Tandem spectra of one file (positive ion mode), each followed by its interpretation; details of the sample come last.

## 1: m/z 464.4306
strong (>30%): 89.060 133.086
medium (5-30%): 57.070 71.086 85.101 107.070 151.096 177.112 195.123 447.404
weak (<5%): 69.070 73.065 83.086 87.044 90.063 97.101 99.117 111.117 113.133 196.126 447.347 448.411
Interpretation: Tentatively 2-[2-[2-(2-octadecoxyethoxy)ethoxy]ethoxy]ethanol, CCCCCCCCCCCCCCCCCCOCCOCCOCCOCCO or a related isomer (C26H54O5, [M+NH4]+). Estimated probability 0.68. Eluted at 9.0 min.
Fragment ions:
- m/z 57.070 C4H9+
- m/z 71.086 C5H11+
- m/z 85.101 C6H13+
- m/z 97.101 C7H13+
- m/z 107.070 C4H11O3+
- m/z 151.096 C6H15O4+
- m/z 195.123 C8H19O5+
- m/z 447.404 C26H55O5+
Possible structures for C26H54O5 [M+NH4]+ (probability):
- 2-[2-[2-(2-octadecoxyethoxy)ethoxy]ethoxy]ethanol, CCCCCCCCCCCCCCCCCCOCCOCCOCCOCCO: 68%
- other: 32%

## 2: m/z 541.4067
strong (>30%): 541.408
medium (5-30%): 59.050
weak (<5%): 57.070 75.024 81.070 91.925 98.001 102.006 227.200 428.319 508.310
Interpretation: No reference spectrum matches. Formula: undetermined. By mass alone: 81.070 C6H9+, 59.050 C3H7O+, 57.070 C4H9+. Eluted at 9.1 min.

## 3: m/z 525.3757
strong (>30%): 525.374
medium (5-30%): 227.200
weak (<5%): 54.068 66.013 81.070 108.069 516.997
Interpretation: Tentatively CCCCCCCCCCCC(=O)OCCOCCOCCOCCOC(=O)CCCCCCC or a related isomer (C28H54O7, [M+Na]+). Another ion of the same compound would help confirm this. Estimated probability 0.51. Eluted at 9.0 min.
Fragment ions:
- m/z 81.070 C6H9+
- m/z 227.200 C14H27O2+
- m/z 525.374 C28H54NaO7+ precursor

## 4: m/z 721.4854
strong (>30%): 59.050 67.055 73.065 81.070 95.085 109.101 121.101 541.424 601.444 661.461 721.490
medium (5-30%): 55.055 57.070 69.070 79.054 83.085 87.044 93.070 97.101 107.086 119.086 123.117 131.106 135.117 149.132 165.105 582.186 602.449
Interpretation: Ion C39H70NaO10+, likely [M+Na]+ of C39H70O10; structure open. Estimated probability 0.82. Eluted at 9.1 min.
Fragment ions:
- m/z 55.055 C4H7+
- m/z 57.070 C4H9+
- m/z 59.050 C3H7O+
- m/z 67.055 C5H7+
- m/z 69.070 C5H9+
- m/z 73.065 C4H9O+
- m/z 79.054 C6H7+
- m/z 81.070 C6H9+
- m/z 83.085 C6H11+
- m/z 87.044 C4H7O2+
- m/z 93.070 C7H9+
- m/z 95.085 C7H11+
- m/z 97.101 C7H13+
- m/z 107.086 C8H11+
- m/z 109.101 C8H13+
- m/z 119.086 C9H11+
- m/z 123.117 C9H15+
- m/z 131.106 C7H15O2+
- m/z 135.117 C10H15+
- m/z 149.132 C11H17+
- m/z 541.424 C33H58NaO4+
- m/z 721.490 C39H70NaO10+ precursor

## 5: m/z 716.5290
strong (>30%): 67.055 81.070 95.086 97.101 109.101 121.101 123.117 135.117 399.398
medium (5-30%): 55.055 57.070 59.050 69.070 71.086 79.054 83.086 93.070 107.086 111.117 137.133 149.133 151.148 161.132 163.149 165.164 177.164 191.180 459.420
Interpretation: Ion C39H74NO10+, likely [M+NH4]+ of C39H70O10; structure open. Another ion of the same compound would help confirm this. Estimated probability 0.81. Eluted at 9.1 min.
Fragment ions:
- m/z 55.055 C4H7+
- m/z 57.070 C4H9+
- m/z 59.050 C3H7O+
- m/z 67.055 C5H7+
- m/z 69.070 C5H9+
- m/z 71.086 C5H11+
- m/z 79.054 C6H7+
- m/z 81.070 C6H9+
- m/z 83.086 C6H11+
- m/z 93.070 C7H9+
- m/z 95.086 C7H11+
- m/z 97.101 C7H13+
- m/z 107.086 C8H11+
- m/z 109.101 C8H13+
- m/z 111.117 C8H15+
- m/z 123.117 C9H15+
- m/z 135.117 C10H15+
- m/z 137.133 C10H17+
- m/z 149.133 C11H17+
- m/z 151.148 C11H19+
- m/z 161.132 C12H17+
- m/z 163.149 C12H19+
- m/z 165.164 C12H21+
- m/z 177.164 C13H21+
- m/z 191.180 C14H23+
- m/z 399.398 C29H51+
- m/z 459.420 C31H55O2+

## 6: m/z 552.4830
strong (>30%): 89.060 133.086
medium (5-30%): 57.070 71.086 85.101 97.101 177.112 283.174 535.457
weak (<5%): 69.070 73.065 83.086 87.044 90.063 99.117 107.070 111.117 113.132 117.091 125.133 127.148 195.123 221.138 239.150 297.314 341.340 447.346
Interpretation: Tentatively CCCCCCCCCCCCCCCCCCOCCOCCOCCOCCOCCOCCO or a related isomer (C30H62O7, [M+NH4]+). Estimated probability 0.67. Eluted at 9.0 min.
Fragment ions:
- m/z 57.070 C4H9+
- m/z 71.086 C5H11+
- m/z 73.065 C4H9O+
- m/z 83.086 C6H11+
- m/z 85.101 C6H13+
- m/z 97.101 C7H13+
- m/z 283.174 C12H27O7+
- m/z 535.457 C30H63O7+
Possible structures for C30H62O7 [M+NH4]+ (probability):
- CCCCCCCCCCCCCCCCCCOCCOCCOCCOCCOCCOCCO: 67%
- other: 33%

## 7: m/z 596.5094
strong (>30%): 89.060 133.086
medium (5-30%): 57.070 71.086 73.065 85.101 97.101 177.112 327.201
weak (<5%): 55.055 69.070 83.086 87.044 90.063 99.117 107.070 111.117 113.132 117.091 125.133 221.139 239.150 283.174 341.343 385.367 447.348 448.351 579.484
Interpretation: Tentatively CCCCCCCCCCCCCCCCCCOCCOCCOCCOCCOCCOCCOCCO or a related isomer (C32H66O8, [M+NH4]+). Estimated probability 0.51. Eluted at 8.9 min.
Fragment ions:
- m/z 57.070 C4H9+
- m/z 71.086 C5H11+
- m/z 73.065 C4H9O+
- m/z 83.086 C6H11+
- m/z 85.101 C6H13+
- m/z 97.101 C7H13+
- m/z 111.117 C8H15+
- m/z 117.091 C6H13O2+
- m/z 327.201 C14H31O8+
Possible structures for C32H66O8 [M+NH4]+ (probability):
- CCCCCCCCCCCCCCCCCCOCCOCCOCCOCCOCCOCCOCCO: 51%
- other: 49%

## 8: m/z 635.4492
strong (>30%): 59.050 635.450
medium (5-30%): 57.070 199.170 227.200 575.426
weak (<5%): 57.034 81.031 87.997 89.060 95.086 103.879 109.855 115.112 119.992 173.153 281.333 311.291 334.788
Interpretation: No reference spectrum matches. Tentative formulas, best first: C35H64NaO8+ 0.55. The first would be C35H64O8 as [M+Na]+. If C35H64NaO8+: assigned ions: 575.426 C33H60NaO6+, 227.200 C14H27O2+, 199.170 C12H23O2+, 173.153 C10H21O2+, 115.112 C7H15O+, 95.086 C7H11+, 81.031 C3H6NaO+, 59.050 C3H7O+, 57.070 C4H9+, 57.034 C3H5O+. Eluted at 9.0 min.

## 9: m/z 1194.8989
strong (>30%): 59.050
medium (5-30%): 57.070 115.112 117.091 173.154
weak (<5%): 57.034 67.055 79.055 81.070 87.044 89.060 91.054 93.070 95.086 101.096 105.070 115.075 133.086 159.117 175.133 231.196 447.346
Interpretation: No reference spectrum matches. Formula: undetermined. By mass alone: 173.154 C10H21O2+, 117.091 C6H13O2+, 115.112 C7H15O+, 59.050 C3H7O+, 57.070 C4H9+. Eluted at 9.0 min.

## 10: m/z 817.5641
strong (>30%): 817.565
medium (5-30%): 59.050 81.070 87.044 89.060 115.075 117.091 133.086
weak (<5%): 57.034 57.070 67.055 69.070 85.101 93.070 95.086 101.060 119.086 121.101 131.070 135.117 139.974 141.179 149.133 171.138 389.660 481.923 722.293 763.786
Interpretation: Tentatively CCCCCCCCCCCC(=O)OCCOCCOCCOCCOCCOCCOCCOCCOCCOCCOC(=O)CCCCCCCCC or a related isomer (C42H82O13, [M+Na]+). This scan alone may not settle the call. Estimated probability 0.59. Eluted at 8.9 min.
Fragment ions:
- m/z 57.034 C3H5O+
- m/z 57.070 C4H9+
- m/z 59.050 C3H7O+
- m/z 67.055 C5H7+
- m/z 69.070 C5H9+
- m/z 81.070 C6H9+
- m/z 85.101 C6H13+
- m/z 87.044 C4H7O2+
- m/z 89.060 C4H9O2+
- m/z 93.070 C7H9+
- m/z 95.086 C7H11+
- m/z 101.060 C5H9O2+
- m/z 115.075 C6H11O2+
- m/z 117.091 C6H13O2+
- m/z 119.086 C9H11+
- m/z 131.070 C6H11O3+
- m/z 135.117 C10H15+
- m/z 149.133 C11H17+
- m/z 171.138 C10H19O2+
- m/z 817.565 C42H82NaO13+ precursor
Possible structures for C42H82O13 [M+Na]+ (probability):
- CCCCCCCCCCCC(=O)OCCOCCOCCOCCOCCOCCOCCOCCOCCOCCOC(=O)CCCCCCCCC: 59%
- other: 41%

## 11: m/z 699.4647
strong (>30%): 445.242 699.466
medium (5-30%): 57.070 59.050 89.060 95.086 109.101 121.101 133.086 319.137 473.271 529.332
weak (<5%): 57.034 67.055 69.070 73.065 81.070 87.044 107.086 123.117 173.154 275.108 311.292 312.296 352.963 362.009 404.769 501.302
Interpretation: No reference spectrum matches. Formula: undetermined. By mass alone: 173.154 C10H21O2+, 123.117 C9H15+, 109.101 C8H13+, 107.086 C8H11+, 95.086 C7H11+, 89.060 C4H9O2+, 87.044 C4H7O2+, 81.070 C6H9+, 73.065 C4H9O+, 69.070 C5H9+, 67.055 C5H7+, 59.050 C3H7O+, 57.070 C4H9+, 57.034 C3H5O+. Eluted at 9.0 min.

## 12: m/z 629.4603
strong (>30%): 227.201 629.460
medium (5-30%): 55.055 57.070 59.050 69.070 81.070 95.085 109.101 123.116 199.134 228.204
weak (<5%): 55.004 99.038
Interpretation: Tentatively CCCCCCCCCCCC(=O)OCCOCCOCCOCCOCCOCCOCCOCCCCCCC or a related isomer (C33H66O9, [M+Na]+). Estimated probability 0.61. Eluted at 9.0 min.
Fragment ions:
- m/z 55.055 C4H7+
- m/z 57.070 C4H9+
- m/z 59.050 C3H7O+
- m/z 69.070 C5H9+
- m/z 81.070 C6H9+
- m/z 95.085 C7H11+
- m/z 109.101 C8H13+
- m/z 123.116 C9H15+
- m/z 227.201 C14H27O2+
- m/z 629.460 C33H66NaO9+ precursor
Possible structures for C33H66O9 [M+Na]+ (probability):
- CCCCCCCCCCCC(=O)OCCOCCOCCOCCOCCOCCOCCOCCCCCCC: 61%
- other: 39%

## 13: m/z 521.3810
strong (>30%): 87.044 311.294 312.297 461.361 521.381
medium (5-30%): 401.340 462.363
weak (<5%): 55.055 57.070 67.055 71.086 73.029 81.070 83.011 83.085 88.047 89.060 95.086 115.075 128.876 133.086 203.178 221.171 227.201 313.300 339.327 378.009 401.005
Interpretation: Ion C29H54NaO6+, likely [M+Na]+ of C29H54O6; structure open. Estimated probability 0.88. Eluted at 9.0 min.
Fragment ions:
- m/z 87.044 C4H7O2+
- m/z 311.294 C20H39O2+
- m/z 339.327 C22H43O2+
- m/z 401.340 C25H46NaO2+
- m/z 461.361 C27H50NaO4+
- m/z 521.381 C29H54NaO6+ precursor

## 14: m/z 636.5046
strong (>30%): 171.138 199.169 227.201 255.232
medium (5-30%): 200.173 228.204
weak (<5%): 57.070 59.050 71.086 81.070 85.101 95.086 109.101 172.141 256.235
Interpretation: [M+NH4]+ of C34H66O9; probably CCCCCCCCCCCC(=O)OCCOCCOCCOCCOCCOCCOC(=O)CCCCCCCCC or a near isomer. Estimated probability 0.73. Eluted at 9.1 min.
Fragment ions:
- m/z 57.070 C4H9+
- m/z 171.138 C10H19O2+
- m/z 199.169 C12H23O2+
- m/z 227.201 C14H27O2+
- m/z 255.232 C16H31O2+
Possible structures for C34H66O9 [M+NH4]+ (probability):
- CCCCCCCCCCCC(=O)OCCOCCOCCOCCOCCOCCOC(=O)CCCCCCCCC: 73%
- other: 27%

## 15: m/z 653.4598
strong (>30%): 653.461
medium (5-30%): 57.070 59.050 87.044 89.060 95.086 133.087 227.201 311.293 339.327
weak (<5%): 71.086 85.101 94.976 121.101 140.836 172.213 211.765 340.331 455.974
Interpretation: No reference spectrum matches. Formula: undetermined. By mass alone: 95.086 C7H11+, 89.060 C4H9O2+, 87.044 C4H7O2+, 85.101 C6H13+, 71.086 C5H11+, 59.050 C3H7O+, 57.070 C4H9+. Eluted at 8.9 min.

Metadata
Organism: Homo sapiens
Acquired on: Q Exactive
Study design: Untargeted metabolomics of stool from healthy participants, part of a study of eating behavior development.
Material: stool
Method: C18 RP-UHPLC, Q Exactive, positive mode
Clinical group: healthy
Extract: ethanol-water (9:1)
Study: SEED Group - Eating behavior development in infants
